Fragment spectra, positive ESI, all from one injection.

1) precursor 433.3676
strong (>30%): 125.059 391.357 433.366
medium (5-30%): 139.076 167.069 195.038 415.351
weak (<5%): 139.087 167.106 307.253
Tentative composition C28H49O3+. RT = 365 s.
Annotated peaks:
  125.059: C7H9O2+
  139.076: C8H11O2+
  167.106: C10H15O2+
  391.357: C26H47O2+ (loss of C2H2O)
  433.366: C28H49O3+ precursor
Candidates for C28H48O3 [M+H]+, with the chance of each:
  0.06 Cc1c(C)c2c(c(O)c1O)CCC(C)(CCCC(C)CCCC(C)CCCC(C)C)O2
  0.05 COc1cc2c(c(C)c1O)OC(C)(CCCC(C)CCCC(C)CCCC(C)C)CC2
  0.89 none of these

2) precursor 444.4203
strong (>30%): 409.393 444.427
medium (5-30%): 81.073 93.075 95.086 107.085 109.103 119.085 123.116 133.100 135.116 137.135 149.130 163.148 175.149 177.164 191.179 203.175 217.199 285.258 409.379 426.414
Fragments with one fitting formula: 163.148 C12H19+, 107.085 C8H11+, 95.086 C7H11+. RT = 365 s

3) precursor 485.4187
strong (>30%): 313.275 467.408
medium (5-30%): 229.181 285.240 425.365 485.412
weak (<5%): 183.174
C29H57O5+; most likely C29H56O5 as [M+H]+. No structure assigned. Class: Glycerolipids. RT = 366 s.
Annotated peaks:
  183.174: C12H23O+
  229.181: C13H25O3+
  313.275: C19H37O3+
  425.365: C26H49O4+ (loss of C3H8O)
  467.408: C29H55O4+ (loss of H2O)

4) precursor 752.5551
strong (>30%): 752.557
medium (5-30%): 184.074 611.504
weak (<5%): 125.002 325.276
Tentative composition C43H79NO7P+. RT = 369 s.
Annotated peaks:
  184.074: C5H15NO4P+
  325.276: C20H37O3+
  752.557: C43H79NO7P+ precursor

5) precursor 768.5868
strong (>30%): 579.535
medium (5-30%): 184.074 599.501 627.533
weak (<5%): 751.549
C44H83NO7P+; most likely C44H82NO7P as [M+H]+. No structure assigned. This scan alone may not settle the call. RT = 377 s.
Annotated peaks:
  184.074: C5H15NO4P+
  579.535: C37H71O4+
  599.501: C39H67O4+
  627.533: C41H71O4+

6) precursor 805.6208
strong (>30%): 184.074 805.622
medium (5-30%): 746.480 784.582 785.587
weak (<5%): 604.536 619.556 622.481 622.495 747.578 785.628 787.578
Probably SM 42:6;O2, C47H85N2O6P, as [M+H]+. This scan alone may not settle the call. RT = 377 s.
Annotated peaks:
  184.074: C5H15NO4P+
  622.495: C37H69NO4P+
  747.578: C44H80N2O5P+ (loss of C3H6O)
  805.622: C47H86N2O6P+ precursor

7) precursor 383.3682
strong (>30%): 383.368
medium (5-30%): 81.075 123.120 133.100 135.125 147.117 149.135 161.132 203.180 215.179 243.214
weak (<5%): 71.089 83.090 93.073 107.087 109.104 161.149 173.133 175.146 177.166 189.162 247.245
The ion is C28H47+. This scan alone may not settle the call. RT = 378 s

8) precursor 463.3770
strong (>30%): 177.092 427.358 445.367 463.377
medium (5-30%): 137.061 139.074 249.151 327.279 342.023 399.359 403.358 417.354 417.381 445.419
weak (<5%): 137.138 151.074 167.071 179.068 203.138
C29H51O4+; most likely C29H50O4 as [M+H]+. No structure assigned. RT = 378 s.
Annotated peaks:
  137.061: C8H9O2+
  167.071: C9H11O3+
  177.092: C11H13O2+
  249.151: C15H21O3+
  403.358: C27H47O2+ (loss of C2H4O2)
  427.358: C29H47O2+ (loss of 2 H2O)
  445.367: C29H49O3+ (loss of H2O)
  463.377: C29H51O4+ precursor
Candidates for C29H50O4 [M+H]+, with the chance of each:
  0.12 CC1=C(C)C(=O)C2(CCC(C)(O)CCCC(C)CCCC(C)CCCC(C)C)OC2(C)C1=O
  0.11 Alpha-Tocospiro A, CC(=O)C1(O)C(C)=C(C)C(=O)C12CCC(C)(CCCC(C)CCCC(C)CCCC(C)C)O2
  0.11 CC1=C(CCC(C)(O)CCCC(C)CCCC(C)CCCC(C)C)C(=O)C2(C)OC2(C)C1=O
  0.05 CC(=O)C12OC(C)(CCCC(C)CCCC(C)CCCC(C)C)CCC1(O)C(=O)C(C)=C2C
  0.03 CC1=C2CCC(C)(CCCC(C)CCCC(C)CCCC(C)C)OC23OC3(C)C(C)(O)C1=O
  0.58 none of these

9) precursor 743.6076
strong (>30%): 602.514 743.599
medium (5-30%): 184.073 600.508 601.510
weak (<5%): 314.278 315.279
Probably SM 37:2;O2, C42H83N2O6P, as [M+H]+. This scan alone may not settle the call. RT = 382 s.
Annotated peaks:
  184.073: C5H15NO4P+
  315.279: C21H35N2+

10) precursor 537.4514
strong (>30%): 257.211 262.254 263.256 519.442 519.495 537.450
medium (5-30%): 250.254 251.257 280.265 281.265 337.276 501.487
The ion is C33H61O5+. Some main peaks are unassigned, so the spectrum may be mixed. RT = 383 s

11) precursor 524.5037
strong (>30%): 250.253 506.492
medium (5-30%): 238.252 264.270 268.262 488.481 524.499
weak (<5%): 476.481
A weak lead: Cer 33:1;O2, C33H65NO3, [M+H]+. RT = 391 s.
Annotated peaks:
  238.252: C16H32N+
  250.253: C17H32N+
  264.270: C18H34N+
  476.481: C32H62NO+ (loss of CH4O2)
  506.492: C33H64NO2+ (loss of H2O)
  524.499: C33H66NO3+ precursor

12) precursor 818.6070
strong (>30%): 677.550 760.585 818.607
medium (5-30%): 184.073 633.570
Tentative composition C48H85NO7P+. RT = 397 s

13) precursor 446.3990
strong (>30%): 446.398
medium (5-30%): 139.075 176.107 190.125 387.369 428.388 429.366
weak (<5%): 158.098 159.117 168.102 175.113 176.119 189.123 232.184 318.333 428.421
Tentative composition C29H52NO2+. RT = 398 s.
Annotated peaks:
  139.075: C8H11O2+
  159.117: C12H15+
  168.102: C9H14NO2+
  175.113: C12H15O+
  176.107: C11H14NO+
  232.184: C16H24O+•
  428.388: C29H50NO+ (loss of H2O)
  446.398: C29H52NO2+ precursor

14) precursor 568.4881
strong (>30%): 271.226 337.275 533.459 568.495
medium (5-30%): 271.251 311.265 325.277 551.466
Tentative composition C34H66NO5+. RT = 398 s.
Annotated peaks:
  271.226: C16H31O3+
  337.275: C21H37O3+
  533.459: C34H61O4+ (loss of H2O + NH3)
  551.466: C34H63O5+ (loss of NH3)
  568.495: C34H66NO5+ precursor

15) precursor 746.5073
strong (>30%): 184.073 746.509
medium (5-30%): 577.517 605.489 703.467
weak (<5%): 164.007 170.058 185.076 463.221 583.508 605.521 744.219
Tentative composition C41H74NNaO7P+. Class: Glycerophospholipids. RT = 402 s.
Annotated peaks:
  463.221: C23H37NaO6P+
  605.489: C39H66NaO3+
  703.467: C39H69NaO7P+ (loss of C2H5N)
  746.509: C41H74NNaO7P+ precursor

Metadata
Sample origin: Rattus norvegicus
Run details: method: QTOF positive mode; material: mammary gland fat pad
Title: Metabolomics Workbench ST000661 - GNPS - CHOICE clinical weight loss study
